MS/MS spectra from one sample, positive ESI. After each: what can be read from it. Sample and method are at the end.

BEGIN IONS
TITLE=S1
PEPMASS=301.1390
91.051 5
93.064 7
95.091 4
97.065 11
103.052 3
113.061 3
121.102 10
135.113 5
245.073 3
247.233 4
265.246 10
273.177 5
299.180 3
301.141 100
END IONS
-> Tentative composition C16H22NaO4+. tR 1495 s.

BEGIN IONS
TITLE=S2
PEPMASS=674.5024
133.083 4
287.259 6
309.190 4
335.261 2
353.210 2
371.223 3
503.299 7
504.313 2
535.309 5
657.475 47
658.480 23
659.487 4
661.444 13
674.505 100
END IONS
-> Precursor loses NH3 to 657.475. Tentative formulas, best first: C39H68N3O6+ 0.15. tR 1499 s.

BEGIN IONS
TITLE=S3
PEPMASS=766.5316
121.063 3 C8H9O+
131.071 1 C6H11O3+
133.085 2 C6H13O3+
291.230 3 C19H31O2+
309.195 1
335.259 1
397.246 1
623.361 1 C30H55O13+
643.436 1
749.503 22 C39H73O13+ (NH3 lost)
750.509 10
751.518 2
764.499 1
766.529 100 C39H76NO13+ precursor
END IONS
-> Likely formula C39H72O13 ([M+NH4]+, ion C39H76NO13+). Estimated probability 0.81. tR 1503 s.
Chance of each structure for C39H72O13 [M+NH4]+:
  0.48 CCCCCCCCCc1ccc(OCCOCCOCCOCCOCCOCCOCCOCCOCCOCCOCCOCCO)cc1
  0.06 CCCCC(CCCC)c1ccc(OCCOCCOCCOCCOCCOCCOCCOCCOCCOCCOCCOCCO)cc1
  0.04 CCCCCCC(C)(C)c1ccc(OCCOCCOCCOCCOCCOCCOCCOCCOCCOCCOCCOCCO)cc1
  0.42 none of these

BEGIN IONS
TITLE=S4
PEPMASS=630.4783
133.086 6 C6H13O3+
287.259 7
288.256 3
291.236 3
309.189 3 C14H29O7+
353.222 3
415.250 4 C18H39O10+
459.278 10 C20H43O11+
491.287 3
613.451 64 C31H65O11+ (NH3 lost)
614.450 26 C30H64NO11+ (CH4 lost)
615.469 5
617.422 17
630.478 100 C31H68NO11+ precursor
END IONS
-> Tentative composition C31H68NO11+. Estimated probability 0.74. tR 1506 s.

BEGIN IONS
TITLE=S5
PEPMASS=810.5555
119.072 2
121.063 2 C8H9O+
133.084 4 C6H13O3+
291.231 8 C19H31O2+
292.231 4
317.246 2 C21H33O2+
335.259 2
667.371 2
749.498 2 C39H73O13+ (C2H7NO lost)
793.525 18 C41H77O14+ (NH3 lost)
794.533 27
795.531 7
796.559 2
810.555 100 C41H80NO14+ precursor
END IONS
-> Tentative composition C41H80NO14+. Estimated probability 0.89. tR 1508 s.

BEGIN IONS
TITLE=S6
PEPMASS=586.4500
133.086 19 C6H13O3+
287.260 22
327.211 4
371.223 7 C16H35O9+
415.253 28 C18H39O10+
416.260 9
447.266 4
481.371 5 C25H53O8+
525.393 6 C27H57O9+ (C2H7NO lost)
569.425 100 C29H61O10+ (NH3 lost)
570.423 38 C28H60NO10+ (CH4 lost)
573.395 20
584.494 30
586.450 90 C29H64NO10+ precursor
END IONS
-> Tentative composition C29H64NO10+. A better scan would help confirm this. Estimated probability 0.80. tR 1511 s.

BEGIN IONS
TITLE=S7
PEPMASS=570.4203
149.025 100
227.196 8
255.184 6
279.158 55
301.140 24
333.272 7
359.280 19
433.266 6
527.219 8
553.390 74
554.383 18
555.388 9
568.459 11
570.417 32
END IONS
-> Precursor loses NH3 to 553.390. tR 1512 s.

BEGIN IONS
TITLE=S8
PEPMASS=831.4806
109.097 17
133.079 10
236.235 11
271.236 10
299.030 10
316.204 10
355.067 13 C15H15O10+
358.303 12
397.290 12
418.990 10
485.388 10
535.331 11
591.346 11 C28H56KO10+
831.483 100 C41H76KO14+ precursor
END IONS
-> Likely formula C41H76O14 ([M+K]+, ion C41H76KO14+). Another ion of the same compound would help confirm this. Estimated probability 0.79. tR 1512 s.

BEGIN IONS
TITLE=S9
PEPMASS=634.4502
119.078 2
121.066 2
133.085 3 C6H13O3+
291.233 12 C19H31O2+
309.195 3
321.146 4 C21H21O3+
335.257 11 C21H35O3+
491.285 13 C24H43O10+
492.283 5 C23H42NO10+
573.395 2
617.425 71 C33H61O10+ (NH3 lost)
618.432 25
619.427 6
634.448 100 C33H64NO10+ precursor
END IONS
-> [M+NH4]+ of C33H60O10; best candidate, uncertain: Nonoxynol-9, CCCCCCCCCc1ccc(OCCOCCOCCOCCOCCOCCOCCOCCOCCO)cc1. Estimated probability 0.52. tR 1514 s.
Chance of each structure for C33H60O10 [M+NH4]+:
  0.52 Nonoxynol-9, CCCCCCCCCc1ccc(OCCOCCOCCOCCOCCOCCOCCOCCOCCO)cc1
  0.08 CCC(C)CCC(CC)c1ccc(OCCOCCOCCOCCOCCOCCOCCOCCOCCO)cc1
  0.07 CCC(C)CC(C)(CC)c1ccc(OCCOCCOCCOCCOCCOCCOCCOCCOCCO)cc1
  0.03 CCCCCCC(C)(C)c1ccc(OCCOCCOCCOCCOCCOCCOCCOCCOCCO)cc1
  0.30 none of these

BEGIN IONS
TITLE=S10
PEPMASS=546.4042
121.060 10
130.034 8
291.229 36 C19H31O2+
292.236 8
317.246 6
335.258 27
359.210 12
403.232 62 C20H35O8+
404.234 16
526.410 8
529.371 100 C29H53O8+ (NH3 lost)
530.373 32
531.387 10
546.400 45 C29H56NO8+ precursor
END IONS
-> Likely formula C29H52O8 ([M+NH4]+, ion C29H56NO8+). Estimated probability 0.86. tR 1515 s.
Chance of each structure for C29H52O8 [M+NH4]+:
  0.08 CCCCCCC(C)(C)c1ccc(OCCOCCOCCOCCOCCOCCOCCO)cc1
  0.05 CCCCCCCCCc1ccc(OCCOCCOCCOCCOCCOCCOCCO)cc1
  0.87 none of these

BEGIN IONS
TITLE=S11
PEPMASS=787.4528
350.256 2
378.927 3
382.219 3
386.398 2
445.236 3 C22H37O9+
450.282 2
454.232 2
599.439 2
630.284 3
639.387 3
669.374 2
770.355 2
771.779 2
787.455 100 C39H72KO13+ precursor
END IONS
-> Tentative composition C39H72KO13+. Another ion of the same compound would help confirm this. Estimated probability 0.69. tR 1518 s.

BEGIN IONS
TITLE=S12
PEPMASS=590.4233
133.086 6
273.216 5
291.234 30
292.238 6
317.241 7
335.256 16
336.265 5
359.198 6
447.259 49 C22H39O9+
448.265 6
573.400 100 C31H57O9+ (NH3 lost)
574.403 40
575.400 11
590.423 84 C31H60NO9+ precursor
END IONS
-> Tentative composition C31H60NO9+. Estimated probability 0.57. tR 1520 s.
Chance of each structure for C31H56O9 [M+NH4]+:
  0.13 CCCCCCCCCc1ccc(OCCOCCOCCOCCOCCOCCOCCOCCO)cc1
  0.07 CCCCCCC(C)(C)c1ccc(OCCOCCOCCOCCOCCOCCOCCOCCO)cc1
  0.80 none of these

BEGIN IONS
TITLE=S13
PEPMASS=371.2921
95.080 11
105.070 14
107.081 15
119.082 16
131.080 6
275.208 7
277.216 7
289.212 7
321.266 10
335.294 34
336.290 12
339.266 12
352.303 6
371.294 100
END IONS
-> Tentative composition C25H39O2+. tR 1521 s.

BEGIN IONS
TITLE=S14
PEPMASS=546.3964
121.063 9 C8H9O+
133.086 6
291.231 31 C19H31O2+
292.232 8
315.180 6 C16H27O6+
335.256 25
359.211 8
403.233 67 C20H35O8+
404.234 13
485.357 5
529.372 100 C29H53O8+ (NH3 lost)
530.374 28
531.374 5
546.398 29 C29H56NO8+ precursor
END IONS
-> Likely formula C29H52O8 ([M+NH4]+, ion C29H56NO8+). Estimated probability 0.88. tR 1526 s.
Chance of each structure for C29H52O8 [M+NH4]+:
  0.08 CCCCCCC(C)(C)c1ccc(OCCOCCOCCOCCOCCOCCOCCO)cc1
  0.05 CCCCCCCCCc1ccc(OCCOCCOCCOCCOCCOCCOCCO)cc1
  0.87 none of these

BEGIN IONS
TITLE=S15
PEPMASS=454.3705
117.081 8
133.086 24 C6H13O3+
283.177 68
284.177 5
287.264 10
299.263 4
319.228 3
321.230 5
349.292 10 C19H41O5+
393.315 9 C21H45O6+ (C2H7NO lost)
419.333 4
437.347 100 C23H49O7+ (NH3 lost)
438.339 12 C22H48NO7+ (CH4 lost)
439.342 7
END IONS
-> Likely formula C23H48O7 ([M+NH4]+, ion C23H52NO7+). Likely class: Organooxygen compounds. A better scan would help confirm this. Estimated probability 0.90. tR 1529 s.
Chance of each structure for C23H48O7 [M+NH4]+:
  0.40 CCCCCCCCCCCOCCOCCOCCOCCOCCOCCO
  0.60 none of these

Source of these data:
Sample origin: Bacillus axarquiensis
MS platform: micrOTOF-Q II
Insecticidal activity class: C
Medium: A1 liquid medium
Material: bacterial culture extract
Extract: ethyl acetate
Method: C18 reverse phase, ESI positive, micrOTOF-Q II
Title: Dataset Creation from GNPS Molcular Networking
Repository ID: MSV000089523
